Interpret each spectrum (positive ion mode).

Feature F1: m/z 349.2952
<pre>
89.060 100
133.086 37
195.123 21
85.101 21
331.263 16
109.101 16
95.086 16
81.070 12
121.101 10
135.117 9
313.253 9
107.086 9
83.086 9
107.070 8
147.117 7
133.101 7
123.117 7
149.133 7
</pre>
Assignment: Tentatively 2-[2-[2-(2-undecoxyethoxy)ethoxy]ethoxy]ethanol, CCCCCCCCCCCOCCOCCOCCOCCO or a related isomer (C19H40O5, [M+H]+). Estimated probability 0.53. Retention time: 646 s.
Structure candidates for C19H40O5 [M+H]+, most likely first: 2-[2-[2-(2-undecoxyethoxy)ethoxy]ethoxy]ethanol, CCCCCCCCCCCOCCOCCOCCOCCO: 0.53; 2-[2-[2-[2-(3-methyldecoxy)ethoxy]ethoxy]ethoxy]ethanol, CCCCCCCC(C)CCOCCOCCOCCOCCO: 0.05; other: 0.42
Peak formulas, by exact mass: m/z 81.070 C6H9+; m/z 83.086 C6H11+; m/z 85.101 C6H13+; m/z 95.086 C7H11+; m/z 107.070 C4H11O3+; m/z 107.086 C8H11+; m/z 109.101 C8H13+; m/z 121.101 C9H13+; m/z 123.117 C9H15+; m/z 133.101 C10H13+; m/z 135.117 C10H15+; m/z 147.117 C11H15+; m/z 149.133 C11H17+; m/z 195.123 C8H19O5+

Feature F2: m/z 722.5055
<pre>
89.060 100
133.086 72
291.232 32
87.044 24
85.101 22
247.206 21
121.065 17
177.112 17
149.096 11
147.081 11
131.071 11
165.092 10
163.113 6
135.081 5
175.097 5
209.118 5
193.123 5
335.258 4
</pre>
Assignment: Tentatively CCCCCCCCCc1ccc(OCCOCCOCCOCCOCCOCCOCCOCCOCCOCCOCCO)cc1 or a related isomer (C37H68O12, [M+NH4]+). Estimated probability 0.52. Retention time: 643 s.
Structure candidates for C37H68O12 [M+NH4]+, most likely first: CCCCCCCCCc1ccc(OCCOCCOCCOCCOCCOCCOCCOCCOCCOCCOCCO)cc1: 0.37; CCCCCCC(C)(C)c1ccc(OCCOCCOCCOCCOCCOCCOCCOCCOCCOCCOCCO)cc1: 0.11; CCC(C)CCC(CC)c1ccc(OCCOCCOCCOCCOCCOCCOCCOCCOCCOCCOCCO)cc1: 0.06; other: 0.46
Peak formulas, by exact mass: m/z 85.101 C6H13+; m/z 87.044 C4H7O2+; m/z 89.060 C4H9O2+; m/z 121.065 C8H9O+; m/z 131.071 C6H11O3+; m/z 133.086 C6H13O3+; m/z 135.081 C9H11O+; m/z 147.081 C10H11O+; m/z 149.096 C10H13O+; m/z 163.113 C11H15O+; m/z 165.092 C10H13O2+; m/z 175.097 C8H15O4+; m/z 177.112 C8H17O4+; m/z 193.123 C12H17O2+; m/z 209.118 C12H17O3+; m/z 247.206 C17H27O+; m/z 291.232 C19H31O2+; m/z 335.258 C21H35O3+

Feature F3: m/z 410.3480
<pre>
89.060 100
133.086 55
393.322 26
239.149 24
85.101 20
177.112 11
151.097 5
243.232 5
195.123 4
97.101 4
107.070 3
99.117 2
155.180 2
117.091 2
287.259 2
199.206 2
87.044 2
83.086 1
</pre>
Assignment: Tentatively 2-[2-[2-[2-(2-undecoxyethoxy)ethoxy]ethoxy]ethoxy]ethanol, CCCCCCCCCCCOCCOCCOCCOCCOCCO or a related isomer (C21H44O6, [M+NH4]+). Estimated probability 0.66. Retention time: 645 s.
Structure candidates for C21H44O6 [M+NH4]+, most likely first: 2-[2-[2-[2-(2-undecoxyethoxy)ethoxy]ethoxy]ethoxy]ethanol, CCCCCCCCCCCOCCOCCOCCOCCOCCO: 0.66; CC(C)CCCCCCCCOCCOCCOCCOCCOCCO: 0.05; other: 0.29
Peak formulas, by exact mass: m/z 85.101 C6H13+; m/z 151.097 C6H15O4+; m/z 239.149 C10H23O6+; m/z 393.322 C21H45O6+

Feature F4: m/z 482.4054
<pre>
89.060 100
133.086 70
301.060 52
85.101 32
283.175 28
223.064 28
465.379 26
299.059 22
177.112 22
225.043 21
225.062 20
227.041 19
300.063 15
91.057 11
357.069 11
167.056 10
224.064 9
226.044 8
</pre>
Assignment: Ion C25H56NO7+, likely [M+NH4]+ of C25H52O7; structure open. This scan alone may not settle the call. Estimated probability 0.84. Retention time: 656 s.
Structure candidates for C25H52O7 [M+NH4]+, most likely first: CCCCCCCCCCCCCOCCOCCOCCOCCOCCOCCO: 0.22; CCCCCCCCCCCC(C)OCCOCCOCCOCCOCCOCCO (in silico): 0.06; other: 0.72
Peak formulas, by exact mass: m/z 85.101 C6H13+; m/z 167.056 C5H11O6+; m/z 283.175 C12H27O7+; m/z 465.379 C25H53O7+

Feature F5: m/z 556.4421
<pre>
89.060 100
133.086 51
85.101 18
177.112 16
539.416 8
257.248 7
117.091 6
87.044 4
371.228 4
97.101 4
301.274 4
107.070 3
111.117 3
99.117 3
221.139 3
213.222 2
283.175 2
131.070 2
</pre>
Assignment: Tentatively Octaethylene glycol monododecyl ether, CCCCCCCCCCCCOCCOCCOCCOCCOCCOCCOCCOCCO or a related isomer (C28H58O9, [M+NH4]+). Estimated probability 0.58. Retention time: 656 s.
Structure candidates for C28H58O9 [M+NH4]+, most likely first: Octaethylene glycol monododecyl ether, CCCCCCCCCCCCOCCOCCOCCOCCOCCOCCOCCOCCO: 0.58; other: 0.42
Peak formulas, by exact mass: m/z 85.101 C6H13+; m/z 87.044 C4H7O2+; m/z 89.060 C4H9O2+; m/z 97.101 C7H13+; m/z 117.091 C6H13O2+; m/z 133.086 C6H13O3+; m/z 177.112 C8H17O4+; m/z 257.248 C16H33O2+; m/z 301.274 C18H37O3+; m/z 371.228 C16H35O9+; m/z 539.416 C28H59O9+

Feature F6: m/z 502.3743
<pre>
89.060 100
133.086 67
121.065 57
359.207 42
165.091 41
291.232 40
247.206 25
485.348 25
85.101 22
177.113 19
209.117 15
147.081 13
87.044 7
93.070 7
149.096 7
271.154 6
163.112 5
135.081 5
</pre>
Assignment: Tentatively CCCCCCCCCc1ccc(OCCOCCOCCOCCOCCOCCO)cc1 or a related isomer (C27H48O7, [M+NH4]+). Estimated probability 0.51. Retention time: 648 s.
Structure candidates for C27H48O7 [M+NH4]+, most likely first: CCCCCCC(C)(C)c1ccc(OCCOCCOCCOCCOCCOCCO)cc1: 0.21; CCCCCCCCCc1ccc(OCCOCCOCCOCCOCCOCCO)cc1: 0.14; other: 0.65
Peak formulas, by exact mass: m/z 85.101 C6H13+; m/z 87.044 C4H7O2+; m/z 93.070 C7H9+; m/z 121.065 C8H9O+; m/z 135.081 C9H11O+; m/z 147.081 C10H11O+; m/z 149.096 C10H13O+; m/z 163.112 C11H15O+; m/z 165.091 C10H13O2+; m/z 209.117 C12H17O3+; m/z 247.206 C17H27O+; m/z 271.154 C14H23O5+; m/z 359.207 C18H31O7+; m/z 485.348 C27H49O7+

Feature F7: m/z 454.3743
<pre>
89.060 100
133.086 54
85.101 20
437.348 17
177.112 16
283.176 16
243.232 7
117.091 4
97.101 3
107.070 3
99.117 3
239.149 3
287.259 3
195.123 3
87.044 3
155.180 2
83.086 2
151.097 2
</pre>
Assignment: Tentatively CCCCCCCCCCCOCCOCCOCCOCCOCCOCCO or a related isomer (C23H48O7, [M+NH4]+). Estimated probability 0.66. Retention time: 644 s.
Structure candidates for C23H48O7 [M+NH4]+, most likely first: CCCCCCCCCCCOCCOCCOCCOCCOCCOCCO: 0.66; other: 0.34
Peak formulas, by exact mass: m/z 85.101 C6H13+; m/z 89.060 C4H9O2+; m/z 133.086 C6H13O3+; m/z 177.112 C8H17O4+; m/z 243.232 C15H31O2+; m/z 283.176 C12H27O7+; m/z 437.348 C23H49O7+

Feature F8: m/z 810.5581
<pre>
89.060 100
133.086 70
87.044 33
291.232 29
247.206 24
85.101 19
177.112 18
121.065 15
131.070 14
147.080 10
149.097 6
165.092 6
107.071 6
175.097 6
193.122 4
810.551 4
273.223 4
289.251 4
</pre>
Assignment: Tentatively CCCCCCCCCc1ccc(OCCOCCOCCOCCOCCOCCOCCOCCOCCOCCOCCOCCOCCO)cc1 or a related isomer (C41H76O14, [M+NH4]+). Estimated probability 0.52. Retention time: 641 s.
Structure candidates for C41H76O14 [M+NH4]+, most likely first: CCCCCCCCCc1ccc(OCCOCCOCCOCCOCCOCCOCCOCCOCCOCCOCCOCCOCCO)cc1: 0.23; CCCCCCC(C)(C)c1ccc(OCCOCCOCCOCCOCCOCCOCCOCCOCCOCCOCCOCCOCCO)cc1: 0.05; CCC(C)CCC(CC)c1ccc(OCCOCCOCCOCCOCCOCCOCCOCCOCCOCCOCCOCCOCCO)cc1: 0.05; CCCCCC(C)(CC)c1ccc(OCCOCCOCCOCCOCCOCCOCCOCCOCCOCCOCCOCCOCCO)cc1: 0.03; other: 0.64
Peak formulas, by exact mass: m/z 85.101 C6H13+; m/z 87.044 C4H7O2+; m/z 89.060 C4H9O2+; m/z 107.071 C4H11O3+; m/z 121.065 C8H9O+; m/z 131.070 C6H11O3+; m/z 133.086 C6H13O3+; m/z 147.080 C10H11O+; m/z 149.097 C10H13O+; m/z 165.092 C10H13O2+; m/z 175.097 C8H15O4+; m/z 177.112 C8H17O4+; m/z 193.122 C12H17O2+; m/z 247.206 C17H27O+; m/z 291.232 C19H31O2+; m/z 810.551 C41H80NO14+ precursor

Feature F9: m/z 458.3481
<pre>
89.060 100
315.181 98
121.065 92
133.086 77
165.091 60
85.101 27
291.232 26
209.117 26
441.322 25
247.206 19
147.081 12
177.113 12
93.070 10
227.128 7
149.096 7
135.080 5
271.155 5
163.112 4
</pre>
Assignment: Tentatively CCCCCCCCCc1ccc(OCCOCCOCCOCCOCCO)cc1 or a related isomer (C25H44O6, [M+NH4]+). Class: Benzene and substituted derivatives. Estimated probability 0.51. Retention time: 649 s.
Structure candidates for C25H44O6 [M+NH4]+, most likely first: CCCCCCC(C)(C)c1ccc(OCCOCCOCCOCCOCCO)cc1: 0.28; CCCCCCCCCc1ccc(OCCOCCOCCOCCOCCO)cc1: 0.14; other: 0.58
Peak formulas, by exact mass: m/z 85.101 C6H13+; m/z 93.070 C7H9+; m/z 121.065 C8H9O+; m/z 135.080 C9H11O+; m/z 147.081 C10H11O+; m/z 149.096 C10H13O+; m/z 163.112 C11H15O+; m/z 165.091 C10H13O2+; m/z 209.117 C12H17O3+; m/z 227.128 C12H19O4+; m/z 247.206 C17H27O+; m/z 271.155 C14H23O5+; m/z 315.181 C16H27O6+; m/z 441.322 C25H45O6+

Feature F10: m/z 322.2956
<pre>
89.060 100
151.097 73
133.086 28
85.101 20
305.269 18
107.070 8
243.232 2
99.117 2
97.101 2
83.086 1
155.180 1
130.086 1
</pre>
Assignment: Tentatively 2-[2-(2-undecoxyethoxy)ethoxy]ethanol, CCCCCCCCCCCOCCOCCOCCO or a related isomer (C17H36O4, [M+NH4]+). Class: Organooxygen compounds. Estimated probability 0.69. Retention time: 646 s.
Structure candidates for C17H36O4 [M+NH4]+, most likely first: 2-[2-(2-undecoxyethoxy)ethoxy]ethanol, CCCCCCCCCCCOCCOCCOCCO: 0.69; 2-[2-[2-(9-methyldecoxy)ethoxy]ethoxy]ethanol, CC(C)CCCCCCCCOCCOCCOCCO: 0.07; other: 0.24
Peak formulas, by exact mass: m/z 85.101 C6H13+; m/z 107.070 C4H11O3+; m/z 151.097 C6H15O4+; m/z 305.269 C17H37O4+

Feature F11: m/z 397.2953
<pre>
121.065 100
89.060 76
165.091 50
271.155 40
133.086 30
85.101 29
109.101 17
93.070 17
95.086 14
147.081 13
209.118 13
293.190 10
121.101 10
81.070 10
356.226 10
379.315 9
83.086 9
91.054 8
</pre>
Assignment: Tentatively nonoxynol 4, CCCCCCCCCc1ccc(OCCOCCOCCOCCO)cc1 or a related isomer (C23H40O5, [M+H]+). Estimated probability 0.51. Retention time: 650 s.
Structure candidates for C23H40O5 [M+H]+, most likely first: CCCCCCC(C)(C)c1ccc(OCCOCCOCCOCCO)cc1: 0.25; nonoxynol 4, CCCCCCCCCc1ccc(OCCOCCOCCOCCO)cc1: 0.19; other: 0.56
Peak formulas, by exact mass: m/z 81.070 C6H9+; m/z 83.086 C6H11+; m/z 85.101 C6H13+; m/z 91.054 C7H7+; m/z 93.070 C7H9+; m/z 95.086 C7H11+; m/z 109.101 C8H13+; m/z 121.065 C8H9O+; m/z 121.101 C9H13+; m/z 147.081 C10H11O+; m/z 165.091 C10H13O2+; m/z 209.118 C12H17O3+; m/z 271.155 C14H23O5+

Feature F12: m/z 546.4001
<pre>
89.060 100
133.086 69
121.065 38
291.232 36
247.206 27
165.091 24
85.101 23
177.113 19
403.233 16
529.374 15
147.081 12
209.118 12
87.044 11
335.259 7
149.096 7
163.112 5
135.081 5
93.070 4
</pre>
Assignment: Tentatively CCCCCCCCCc1ccc(OCCOCCOCCOCCOCCOCCOCCO)cc1 or a related isomer (C29H52O8, [M+NH4]+). Estimated probability 0.52. Retention time: 646 s.
Structure candidates for C29H52O8 [M+NH4]+, most likely first: CCCCCCCCCc1ccc(OCCOCCOCCOCCOCCOCCOCCO)cc1: 0.22; CCCCCCC(C)(C)c1ccc(OCCOCCOCCOCCOCCOCCOCCO)cc1: 0.18; other: 0.60
Peak formulas, by exact mass: m/z 85.101 C6H13+; m/z 87.044 C4H7O2+; m/z 93.070 C7H9+; m/z 121.065 C8H9O+; m/z 135.081 C9H11O+; m/z 147.081 C10H11O+; m/z 149.096 C10H13O+; m/z 163.112 C11H15O+; m/z 165.091 C10H13O2+; m/z 209.118 C12H17O3+; m/z 247.206 C17H27O+; m/z 291.232 C19H31O2+; m/z 403.233 C20H35O8+; m/z 529.374 C29H53O8+

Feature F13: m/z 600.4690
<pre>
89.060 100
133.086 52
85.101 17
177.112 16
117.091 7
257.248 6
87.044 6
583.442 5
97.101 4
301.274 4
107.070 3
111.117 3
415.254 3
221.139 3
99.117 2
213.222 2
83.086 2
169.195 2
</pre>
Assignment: Tentatively CCCCCCCCCCOCC(C)OCC(C)OCCOCCOCCOCCOCCOCCOCCO or a related isomer (C30H62O10, [M+NH4]+). Class: Organooxygen compounds. Estimated probability 0.50. Retention time: 655 s.
Structure candidates for C30H62O10 [M+NH4]+, most likely first: CCCCCCCCCCOCC(C)OCC(C)OCCOCCOCCOCCOCCOCCOCCO: 0.50; Polidocanol, CCCCCCCCCCCCOCCOCCOCCOCCOCCOCCOCCOCCOCCO: 0.03; other: 0.47
Peak formulas, by exact mass: m/z 85.101 C6H13+; m/z 87.044 C4H7O2+; m/z 89.060 C4H9O2+; m/z 97.101 C7H13+; m/z 117.091 C6H13O2+; m/z 133.086 C6H13O3+; m/z 177.112 C8H17O4+; m/z 257.248 C16H33O2+; m/z 583.442 C30H63O10+

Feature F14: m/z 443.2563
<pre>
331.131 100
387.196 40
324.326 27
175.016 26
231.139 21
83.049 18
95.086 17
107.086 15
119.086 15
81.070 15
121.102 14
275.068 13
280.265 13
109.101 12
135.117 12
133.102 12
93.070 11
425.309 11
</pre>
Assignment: Fragments with one fitting formula: 135.117 C10H15+, 133.102 C10H13+, 121.102 C9H13+, 119.086 C9H11+, 109.101 C8H13+, 107.086 C8H11+, 95.086 C7H11+, 93.070 C7H9+, 83.049 C5H7O+, 81.070 C6H9+. Retention time: 640 s.

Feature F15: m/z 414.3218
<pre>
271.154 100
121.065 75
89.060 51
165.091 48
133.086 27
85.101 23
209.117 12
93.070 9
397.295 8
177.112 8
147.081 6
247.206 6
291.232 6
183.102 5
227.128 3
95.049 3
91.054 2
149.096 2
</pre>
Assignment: Ion C23H44NO5+, likely [M+NH4]+ of C23H40O5; structure open. Estimated probability 1.00. Retention time: 648 s.
Structure candidates for C23H40O5 [M+NH4]+, most likely first: CCCCCCC(C)(C)c1ccc(OCCOCCOCCOCCO)cc1: 0.30; other: 0.70
Peak formulas, by exact mass: m/z 85.101 C6H13+; m/z 93.070 C7H9+; m/z 121.065 C8H9O+; m/z 147.081 C10H11O+; m/z 165.091 C10H13O2+; m/z 183.102 C10H15O3+; m/z 209.117 C12H17O3+; m/z 271.154 C14H23O5+; m/z 397.295 C23H41O5+

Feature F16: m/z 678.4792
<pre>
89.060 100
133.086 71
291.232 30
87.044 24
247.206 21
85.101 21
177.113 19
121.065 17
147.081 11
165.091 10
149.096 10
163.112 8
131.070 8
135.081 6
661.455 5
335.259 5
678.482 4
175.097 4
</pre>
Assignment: Tentatively CCCCCCCCCc1ccc(OCCOCCOCCOCCOCCOCCOCCOCCOCCOCCO)cc1 or a related isomer (C35H64O11, [M+NH4]+). Estimated probability 0.52. Retention time: 644 s.
Structure candidates for C35H64O11 [M+NH4]+, most likely first: CCCCCCCCCc1ccc(OCCOCCOCCOCCOCCOCCOCCOCCOCCOCCO)cc1: 0.18; CCCCCCC(C)(C)c1ccc(OCCOCCOCCOCCOCCOCCOCCOCCOCCOCCO)cc1: 0.14; CC(C)CC(C)CC(C)c1ccc(OCCOCCOCCOCCOCCOCCOCCOCCOCCOCCO)cc1: 0.06; other: 0.62
Peak formulas, by exact mass: m/z 85.101 C6H13+; m/z 87.044 C4H7O2+; m/z 89.060 C4H9O2+; m/z 121.065 C8H9O+; m/z 131.070 C6H11O3+; m/z 133.086 C6H13O3+; m/z 135.081 C9H11O+; m/z 147.081 C10H11O+; m/z 149.096 C10H13O+; m/z 163.112 C11H15O+; m/z 165.091 C10H13O2+; m/z 175.097 C8H15O4+; m/z 177.113 C8H17O4+; m/z 247.206 C17H27O+; m/z 291.232 C19H31O2+; m/z 335.259 C21H35O3+; m/z 661.455 C35H65O11+; m/z 678.482 C35H68NO11+ precursor

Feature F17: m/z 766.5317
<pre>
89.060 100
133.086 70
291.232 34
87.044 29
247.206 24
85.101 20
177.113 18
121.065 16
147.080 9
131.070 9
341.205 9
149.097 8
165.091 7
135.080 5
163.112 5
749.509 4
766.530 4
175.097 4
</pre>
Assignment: Tentatively CCCCCCCCCc1ccc(OCCOCCOCCOCCOCCOCCOCCOCCOCCOCCOCCOCCO)cc1 or a related isomer (C39H72O13, [M+NH4]+). Estimated probability 0.52. Retention time: 642 s.
Structure candidates for C39H72O13 [M+NH4]+, most likely first: CCCCCCCCCc1ccc(OCCOCCOCCOCCOCCOCCOCCOCCOCCOCCOCCOCCO)cc1: 0.33; CCCCCCC(C)(C)c1ccc(OCCOCCOCCOCCOCCOCCOCCOCCOCCOCCOCCOCCO)cc1: 0.04; other: 0.63
Peak formulas, by exact mass: m/z 85.101 C6H13+; m/z 87.044 C4H7O2+; m/z 89.060 C4H9O2+; m/z 121.065 C8H9O+; m/z 131.070 C6H11O3+; m/z 133.086 C6H13O3+; m/z 135.080 C9H11O+; m/z 147.080 C10H11O+; m/z 149.097 C10H13O+; m/z 163.112 C11H15O+; m/z 165.091 C10H13O2+; m/z 175.097 C8H15O4+; m/z 177.113 C8H17O4+; m/z 247.206 C17H27O+; m/z 291.232 C19H31O2+; m/z 766.530 C39H76NO13+ precursor

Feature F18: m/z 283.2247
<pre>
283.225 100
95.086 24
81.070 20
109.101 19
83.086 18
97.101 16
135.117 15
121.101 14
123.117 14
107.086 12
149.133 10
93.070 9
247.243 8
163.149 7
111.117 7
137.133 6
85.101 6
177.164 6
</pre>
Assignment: Ion C15H32NaO3+, likely [M+Na]+ of C15H32O3; structure open. Another ion of the same compound would help confirm this. Estimated probability 0.84. Retention time: 647 s.
Peak formulas, by exact mass: m/z 81.070 C6H9+; m/z 83.086 C6H11+; m/z 85.101 C6H13+; m/z 93.070 C7H9+; m/z 95.086 C7H11+; m/z 97.101 C7H13+; m/z 107.086 C8H11+; m/z 109.101 C8H13+; m/z 111.117 C8H15+; m/z 121.101 C9H13+; m/z 123.117 C9H15+; m/z 135.117 C10H15+; m/z 137.133 C10H17+; m/z 149.133 C11H17+; m/z 163.149 C12H19+; m/z 177.164 C13H21+; m/z 283.225 C15H32NaO3+ precursor

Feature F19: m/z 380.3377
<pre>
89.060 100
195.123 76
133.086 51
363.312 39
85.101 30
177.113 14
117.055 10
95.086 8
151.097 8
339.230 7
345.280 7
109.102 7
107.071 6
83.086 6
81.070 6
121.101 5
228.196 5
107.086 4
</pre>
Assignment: [M+NH4]+ of C20H42O5; probably 3,6,9,12-Tetraoxatetracosan-1-ol, CCCCCCCCCCCCOCCOCCOCCOCCO or a near isomer. Estimated probability 0.80. Retention time: 652 s.
Structure candidates for C20H42O5 [M+NH4]+, most likely first: 3,6,9,12-Tetraoxatetracosan-1-ol, CCCCCCCCCCCCOCCOCCOCCOCCO: 0.80; 2-[2-[2-[2-(3-methylundecoxy)ethoxy]ethoxy]ethoxy]ethanol, CCCCCCCCC(C)CCOCCOCCOCCOCCO: 0.06; other: 0.14
Peak formulas, by exact mass: m/z 81.070 C6H9+; m/z 83.086 C6H11+; m/z 85.101 C6H13+; m/z 95.086 C7H11+; m/z 107.071 C4H11O3+; m/z 107.086 C8H11+; m/z 109.102 C8H13+; m/z 117.055 C5H9O3+; m/z 121.101 C9H13+; m/z 151.097 C6H15O4+; m/z 195.123 C8H19O5+; m/z 363.312 C20H43O5+

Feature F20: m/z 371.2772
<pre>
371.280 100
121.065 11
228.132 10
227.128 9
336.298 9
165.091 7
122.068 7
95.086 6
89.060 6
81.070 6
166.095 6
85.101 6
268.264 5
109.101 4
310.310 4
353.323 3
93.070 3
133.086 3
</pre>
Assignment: Fragments with one fitting formula: 165.091 C10H13O2+, 133.086 C6H13O3+, 121.065 C8H9O+, 109.101 C8H13+, 95.086 C7H11+, 93.070 C7H9+, 89.060 C4H9O2+, 85.101 C6H13+, 81.070 C6H9+. Retention time: 646 s.

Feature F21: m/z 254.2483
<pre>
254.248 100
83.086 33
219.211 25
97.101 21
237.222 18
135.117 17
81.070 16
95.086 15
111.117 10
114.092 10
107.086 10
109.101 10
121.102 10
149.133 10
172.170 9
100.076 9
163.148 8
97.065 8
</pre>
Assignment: Ion C16H32NO+, likely [M+H]+ of C16H31NO; structure open. Estimated probability 0.73. Retention time: 654 s.
Peak formulas, by exact mass: m/z 81.070 C6H9+; m/z 83.086 C6H11+; m/z 95.086 C7H11+; m/z 97.065 C6H9O+; m/z 97.101 C7H13+; m/z 100.076 C5H10NO+; m/z 107.086 C8H11+; m/z 109.101 C8H13+; m/z 111.117 C8H15+; m/z 114.092 C6H12NO+; m/z 121.102 C9H13+; m/z 135.117 C10H15+; m/z 172.170 C10H22NO+; m/z 219.211 C16H27+; m/z 237.222 C16H29O+; m/z 254.248 C16H32NO+ precursor

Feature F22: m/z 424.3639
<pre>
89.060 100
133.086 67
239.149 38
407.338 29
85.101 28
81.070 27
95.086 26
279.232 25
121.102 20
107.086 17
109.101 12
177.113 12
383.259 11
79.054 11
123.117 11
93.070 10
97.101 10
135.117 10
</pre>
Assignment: [M+NH4]+ of C22H46O6; probably Laureth-5, CCCCCCCCCCCCOCCOCCOCCOCCOCCO or a near isomer. Estimated probability 0.79. Retention time: 651 s.
Structure candidates for C22H46O6 [M+NH4]+, most likely first: Laureth-5, CCCCCCCCCCCCOCCOCCOCCOCCOCCO: 0.79; other: 0.21
Peak formulas, by exact mass: m/z 79.054 C6H7+; m/z 81.070 C6H9+; m/z 85.101 C6H13+; m/z 93.070 C7H9+; m/z 95.086 C7H11+; m/z 97.101 C7H13+; m/z 107.086 C8H11+; m/z 109.101 C8H13+; m/z 121.102 C9H13+; m/z 123.117 C9H15+; m/z 135.117 C10H15+; m/z 239.149 C10H23O6+; m/z 407.338 C22H47O6+

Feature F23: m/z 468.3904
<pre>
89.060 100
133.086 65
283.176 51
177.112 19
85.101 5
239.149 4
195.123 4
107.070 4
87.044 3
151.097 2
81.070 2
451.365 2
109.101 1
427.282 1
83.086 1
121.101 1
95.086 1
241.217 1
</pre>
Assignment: Ion C24H54NO7+, likely [M+NH4]+ of C24H50O7; structure open. Estimated probability 0.84. Retention time: 654 s.
Structure candidates for C24H50O7 [M+NH4]+, most likely first: Hexaethylene glycol monododecyl ether, CCCCCCCCCCCCOCCOCCOCCOCCOCCOCCO: 0.38; CCCCCCCCCCC(C)OCCOCCOCCOCCOCCOCCO (in silico): 0.05; other: 0.57
Peak formulas, by exact mass: m/z 85.101 C6H13+; m/z 239.149 C10H23O6+; m/z 283.176 C12H27O7+

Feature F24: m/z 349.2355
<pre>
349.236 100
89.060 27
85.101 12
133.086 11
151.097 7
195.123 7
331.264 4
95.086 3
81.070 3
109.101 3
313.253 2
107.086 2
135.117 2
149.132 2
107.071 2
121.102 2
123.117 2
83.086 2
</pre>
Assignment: Ion formula probably C19H34NaO4+. Estimated probability 0.56. Retention time: 643 s.
Peak formulas, by exact mass: m/z 81.070 C6H9+; m/z 83.086 C6H11+; m/z 85.101 C6H13+; m/z 95.086 C7H11+; m/z 107.071 C4H11O3+; m/z 107.086 C8H11+; m/z 109.101 C8H13+; m/z 121.102 C9H13+; m/z 123.117 C9H15+; m/z 135.117 C10H15+; m/z 149.132 C11H17+; m/z 151.097 C6H15O4+; m/z 349.236 C19H34NaO4+ precursor

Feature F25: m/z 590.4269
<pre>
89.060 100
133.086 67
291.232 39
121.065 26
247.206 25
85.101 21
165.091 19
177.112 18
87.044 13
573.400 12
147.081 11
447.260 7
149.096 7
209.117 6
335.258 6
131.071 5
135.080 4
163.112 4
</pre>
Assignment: Tentatively CCCCCCCCCc1ccc(OCCOCCOCCOCCOCCOCCOCCOCCO)cc1 or a related isomer (C31H56O9, [M+NH4]+). Estimated probability 0.52. Retention time: 645 s.
Structure candidates for C31H56O9 [M+NH4]+, most likely first: CCCCCCCCCc1ccc(OCCOCCOCCOCCOCCOCCOCCOCCO)cc1: 0.30; CCCCCCC(C)(C)c1ccc(OCCOCCOCCOCCOCCOCCOCCOCCO)cc1: 0.20; other: 0.50
Peak formulas, by exact mass: m/z 85.101 C6H13+; m/z 87.044 C4H7O2+; m/z 121.065 C8H9O+; m/z 131.071 C6H11O3+; m/z 135.080 C9H11O+; m/z 147.081 C10H11O+; m/z 149.096 C10H13O+; m/z 163.112 C11H15O+; m/z 165.091 C10H13O2+; m/z 209.117 C12H17O3+; m/z 247.206 C17H27O+; m/z 291.232 C19H31O2+; m/z 447.260 C22H39O9+; m/z 573.400 C31H57O9+

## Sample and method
Source given for the study: environmental samples
Mass spectrometer: Q Exactive
This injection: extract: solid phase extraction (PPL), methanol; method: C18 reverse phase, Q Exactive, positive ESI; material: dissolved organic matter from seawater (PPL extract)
Data set: Lab ETNP 2017 and 2018
Repository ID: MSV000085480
